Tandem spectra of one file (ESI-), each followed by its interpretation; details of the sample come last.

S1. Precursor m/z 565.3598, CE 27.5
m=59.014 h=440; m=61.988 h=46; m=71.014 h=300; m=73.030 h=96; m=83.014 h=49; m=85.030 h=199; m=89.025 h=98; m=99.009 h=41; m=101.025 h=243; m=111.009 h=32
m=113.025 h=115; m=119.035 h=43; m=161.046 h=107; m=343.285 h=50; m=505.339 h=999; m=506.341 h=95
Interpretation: Precursor loses C2H4O2 to 505.339. Formula candidates: C28H53O11- (92% of fragment height). Assuming C28H53O11-: fragment formulas: 505.339 C26H49O9-, 343.285 C20H39O4-, 161.046 C6H9O5-, 119.035 C4H7O4-, 113.025 C5H5O3-, 101.025 C4H5O3-, 99.009 C4H3O3-, 89.025 C3H5O3-, 85.030 C4H5O2-, 83.014 C4H3O2-, 73.030 C3H5O2-, 71.014 C3H3O2-, 59.014 C2H3O2-.

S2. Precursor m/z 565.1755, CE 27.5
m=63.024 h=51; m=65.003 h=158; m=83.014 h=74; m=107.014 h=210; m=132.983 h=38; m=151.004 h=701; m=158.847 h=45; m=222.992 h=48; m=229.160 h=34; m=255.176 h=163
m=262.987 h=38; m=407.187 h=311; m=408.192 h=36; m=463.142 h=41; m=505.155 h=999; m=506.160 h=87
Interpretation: Precursor loses C2H4O2 to 505.155. By mass alone: 83.014 C4H3O2-, 63.024 C5H3-.

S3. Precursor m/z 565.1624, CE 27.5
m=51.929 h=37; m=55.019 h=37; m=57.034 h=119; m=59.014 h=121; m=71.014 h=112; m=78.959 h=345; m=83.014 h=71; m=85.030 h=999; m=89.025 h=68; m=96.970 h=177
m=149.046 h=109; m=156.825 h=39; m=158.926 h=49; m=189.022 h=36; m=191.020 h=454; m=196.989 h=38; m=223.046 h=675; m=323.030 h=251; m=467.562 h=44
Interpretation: By mass alone: 149.046 C5H9O5-, 89.025 C3H5O3-, 85.030 C4H5O2-, 83.014 C4H3O2-, 71.014 C3H3O2-, 59.014 C2H3O2-, 57.034 C3H5O-.

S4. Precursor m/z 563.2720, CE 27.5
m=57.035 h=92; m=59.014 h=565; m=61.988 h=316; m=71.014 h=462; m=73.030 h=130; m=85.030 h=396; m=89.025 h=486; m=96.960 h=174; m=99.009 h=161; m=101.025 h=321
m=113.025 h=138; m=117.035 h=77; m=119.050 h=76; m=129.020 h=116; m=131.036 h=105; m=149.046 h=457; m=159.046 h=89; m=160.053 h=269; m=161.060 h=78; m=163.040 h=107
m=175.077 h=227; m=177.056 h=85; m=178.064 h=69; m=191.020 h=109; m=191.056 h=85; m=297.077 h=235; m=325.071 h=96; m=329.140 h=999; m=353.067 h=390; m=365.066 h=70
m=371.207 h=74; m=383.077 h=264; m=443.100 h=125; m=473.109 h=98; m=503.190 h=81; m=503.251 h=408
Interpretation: Precursor loses C2H4O2 to 503.251. By mass alone: 149.046 C5H9O5-, 131.036 C5H7O4-, 129.020 C5H5O4-, 119.050 C8H7O-, 113.025 C5H5O3-, 101.025 C4H5O3-, 99.009 C4H3O3-, 89.025 C3H5O3-, 85.030 C4H5O2-, 73.030 C3H5O2-, 71.014 C3H3O2-, 59.014 C2H3O2-, 57.035 C3H5O-.

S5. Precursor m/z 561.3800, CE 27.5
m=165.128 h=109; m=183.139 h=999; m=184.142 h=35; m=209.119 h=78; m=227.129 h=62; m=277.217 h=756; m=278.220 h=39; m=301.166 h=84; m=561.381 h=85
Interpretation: Tentative composition C33H53O7-.
Annotated peaks: 165.128: C11H17O-; 183.139: C11H19O2-; 209.119: C12H17O3-; 227.129: C12H19O4-; 277.217: C18H29O2-; 301.166: C15H25O6-; 561.381: C33H53O7- precursor

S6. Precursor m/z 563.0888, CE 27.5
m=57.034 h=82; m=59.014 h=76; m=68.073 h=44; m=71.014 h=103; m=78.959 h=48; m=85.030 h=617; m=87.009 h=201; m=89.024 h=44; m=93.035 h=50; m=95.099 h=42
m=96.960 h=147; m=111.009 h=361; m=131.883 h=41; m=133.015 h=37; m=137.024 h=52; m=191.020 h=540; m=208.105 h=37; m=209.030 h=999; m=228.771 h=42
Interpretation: By mass alone: 111.009 C5H3O3-, 87.009 C3H3O3-, 85.030 C4H5O2-, 71.014 C3H3O2-, 59.014 C2H3O2-, 57.034 C3H5O-.

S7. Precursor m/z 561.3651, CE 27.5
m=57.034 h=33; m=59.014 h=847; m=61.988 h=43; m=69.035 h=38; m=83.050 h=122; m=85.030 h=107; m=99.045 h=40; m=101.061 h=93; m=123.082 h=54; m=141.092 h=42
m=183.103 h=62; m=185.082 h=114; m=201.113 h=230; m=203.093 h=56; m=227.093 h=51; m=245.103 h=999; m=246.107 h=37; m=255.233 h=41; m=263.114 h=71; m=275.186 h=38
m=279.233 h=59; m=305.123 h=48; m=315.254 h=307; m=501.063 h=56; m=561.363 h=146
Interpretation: Tentative composition C29H53O10-. Confidence 0.59.
Annotated peaks: 59.014: C2H3O2-; 83.050: C5H7O-; 85.030: C4H5O2-; 99.045: C5H7O2-; 101.061: C5H9O2-; 123.082: C8H11O-; 141.092: C8H13O2-; 183.103: C10H15O3-; 185.082: C9H13O4-; 201.113: C10H17O4-; 203.093: C9H15O5-; 227.093: C11H15O5-; 245.103: C11H17O6-; 255.233: C16H31O2-; 263.114: C11H19O7-; 279.233: C18H31O2-; 315.254: C18H35O4-; 561.363: C29H53O10- precursor

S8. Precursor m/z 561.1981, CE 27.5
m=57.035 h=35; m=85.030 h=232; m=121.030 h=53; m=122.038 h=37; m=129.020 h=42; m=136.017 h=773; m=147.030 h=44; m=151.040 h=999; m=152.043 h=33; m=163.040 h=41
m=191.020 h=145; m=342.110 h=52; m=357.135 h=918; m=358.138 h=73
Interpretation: Ion C28H33O12-, likely [M-H]- of C28H34O12; structure open. Likely class: Lignan glycosides. Confidence 0.98.
Chance of each structure for C28H34O12 [M-H]-: COc1cc(C2OCC3C(c4ccc(OC5OC(COC(C)=O)C(O)C(O)C5O)c(OC)c4)OCC23)ccc1O (in silico), p=7%; COc1cc(C2OCC3C(c4ccc(OC5OC(CO)C(O)C(O)C5OC(C)=O)c(OC)c4)OCC23)ccc1O (in silico), p=3%; something else, p=90%
Annotated peaks: 85.030: C4H5O2-; 121.030: C7H5O2-; 129.020: C5H5O4-; 136.017: C7H4O3-•; 147.030: C5H7O5-; 151.040: C8H7O3-; 163.040: C9H7O3-; 191.020: C6H7O7-; 357.135: C20H21O6-

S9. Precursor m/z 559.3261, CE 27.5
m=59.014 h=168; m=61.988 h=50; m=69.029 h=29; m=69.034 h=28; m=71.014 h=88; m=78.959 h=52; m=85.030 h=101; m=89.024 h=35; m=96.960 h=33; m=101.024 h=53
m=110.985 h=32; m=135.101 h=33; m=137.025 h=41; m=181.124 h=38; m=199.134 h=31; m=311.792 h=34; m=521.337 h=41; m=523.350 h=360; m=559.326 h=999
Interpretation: Precursor loses HCl to 523.350. By mass alone: 101.024 C4H5O3-, 89.024 C3H5O3-, 85.030 C4H5O2-, 71.014 C3H3O2-, 69.034 C4H5O-, 59.014 C2H3O2-.

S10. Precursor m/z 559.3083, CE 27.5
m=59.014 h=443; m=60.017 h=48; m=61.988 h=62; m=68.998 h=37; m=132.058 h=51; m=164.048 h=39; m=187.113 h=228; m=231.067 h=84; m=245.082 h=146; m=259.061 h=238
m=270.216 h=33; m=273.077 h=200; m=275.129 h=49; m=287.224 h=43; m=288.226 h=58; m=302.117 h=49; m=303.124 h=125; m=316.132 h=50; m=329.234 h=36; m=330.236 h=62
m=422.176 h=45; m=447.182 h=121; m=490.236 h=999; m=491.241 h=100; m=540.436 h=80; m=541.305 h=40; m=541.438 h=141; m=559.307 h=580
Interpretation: By mass alone: 59.014 C2H3O2-. Formula candidates: C35H43O6- (77% of fragment height).

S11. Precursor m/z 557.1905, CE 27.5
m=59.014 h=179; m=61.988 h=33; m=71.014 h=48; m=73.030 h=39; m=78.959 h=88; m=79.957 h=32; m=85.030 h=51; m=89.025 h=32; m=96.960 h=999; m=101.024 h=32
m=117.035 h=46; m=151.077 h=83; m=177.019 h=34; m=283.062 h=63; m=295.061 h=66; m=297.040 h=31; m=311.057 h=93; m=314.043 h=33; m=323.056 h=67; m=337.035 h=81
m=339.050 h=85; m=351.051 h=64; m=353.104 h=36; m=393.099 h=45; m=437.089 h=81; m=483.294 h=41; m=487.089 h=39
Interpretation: By mass alone: 151.077 C9H11O2-, 85.030 C4H5O2-, 59.014 C2H3O2-.

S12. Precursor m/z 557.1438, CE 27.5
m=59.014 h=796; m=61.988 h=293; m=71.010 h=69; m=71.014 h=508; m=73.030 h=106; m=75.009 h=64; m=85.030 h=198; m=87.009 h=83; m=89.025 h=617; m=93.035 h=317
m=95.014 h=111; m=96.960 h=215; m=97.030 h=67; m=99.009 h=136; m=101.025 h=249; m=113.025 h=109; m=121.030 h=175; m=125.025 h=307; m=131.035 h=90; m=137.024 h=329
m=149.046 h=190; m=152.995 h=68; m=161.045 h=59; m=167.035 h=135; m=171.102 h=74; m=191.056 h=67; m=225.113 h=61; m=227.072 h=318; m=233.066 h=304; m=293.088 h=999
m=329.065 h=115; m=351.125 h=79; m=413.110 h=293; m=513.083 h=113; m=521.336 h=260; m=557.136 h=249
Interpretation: Tentative composition C25H30ClO12-. Confidence 0.61.
Annotated peaks: 59.014: C2H3O2-; 71.014: C3H3O2-; 73.030: C3H5O2-; 75.009: C2H3O3-; 85.030: C4H5O2-; 87.009: C3H3O3-; 89.025: C3H5O3-; 93.035: C6H5O-; 95.014: C5H3O2-; 97.030: C5H5O2-; 99.009: C4H3O3-; 101.025: C4H5O3-; 113.025: C5H5O3-; 121.030: C7H5O2-; 125.025: C6H5O3-; 131.035: C5H7O4-; 137.024: C7H5O3-; 149.046: C5H9O5-; 161.045: C6H9O5-; 167.035: C8H7O4-; 171.102: C9H15O3-; 191.056: C7H11O6-; 227.072: C14H11O3-; 233.066: C9H13O7-; 293.088: C11H17O9-; 329.065: C11H18ClO9-; 413.110: C18H21O11- (loss of C7H9ClO)

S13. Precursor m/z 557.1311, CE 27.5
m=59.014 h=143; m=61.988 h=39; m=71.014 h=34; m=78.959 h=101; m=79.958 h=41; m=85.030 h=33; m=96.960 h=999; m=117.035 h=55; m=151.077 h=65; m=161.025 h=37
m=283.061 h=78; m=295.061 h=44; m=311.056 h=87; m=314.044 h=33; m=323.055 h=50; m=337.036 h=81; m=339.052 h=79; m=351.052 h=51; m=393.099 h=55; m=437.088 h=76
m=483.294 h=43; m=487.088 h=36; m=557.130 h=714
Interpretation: By mass alone: 151.077 C9H11O2-, 59.014 C2H3O2-.

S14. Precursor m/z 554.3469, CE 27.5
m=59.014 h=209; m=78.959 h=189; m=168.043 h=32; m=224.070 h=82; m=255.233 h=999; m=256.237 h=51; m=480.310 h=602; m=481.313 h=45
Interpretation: Likely the lipid LPC 16:0 (C24H50NO7P, [M+CH3COO]-). Confidence 0.76.
Annotated peaks: 59.014: C2H3O2-; 78.959: O3P-; 224.070: C7H15NO5P-; 255.233: C16H31O2-; 480.310: C23H47NO7P- (loss of C3H6O2)

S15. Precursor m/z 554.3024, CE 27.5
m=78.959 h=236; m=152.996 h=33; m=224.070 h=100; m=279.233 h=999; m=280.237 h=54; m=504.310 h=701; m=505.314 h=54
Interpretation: Likely the lipid LPC 18:2 (C26H50NO7P, [M+Cl]-). Confidence 0.71.
Annotated peaks: 279.233: C18H31O2-

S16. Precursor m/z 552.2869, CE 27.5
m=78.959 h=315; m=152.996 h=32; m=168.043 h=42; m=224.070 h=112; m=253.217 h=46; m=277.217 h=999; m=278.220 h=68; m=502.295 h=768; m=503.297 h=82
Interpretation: Tentatively the lipid LPC 18:3 (C26H48NO7P, [M+Cl]-). Confidence 0.60.
Annotated peaks: 253.217: C16H29O2-; 277.217: C18H29O2-

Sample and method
Organism listed for the study: Rhynchosia volubilis
MS platform: Q Exactive
Data set: Reference metabolome of Rhynchosia volubilis, several tissues, redundant spectra removed
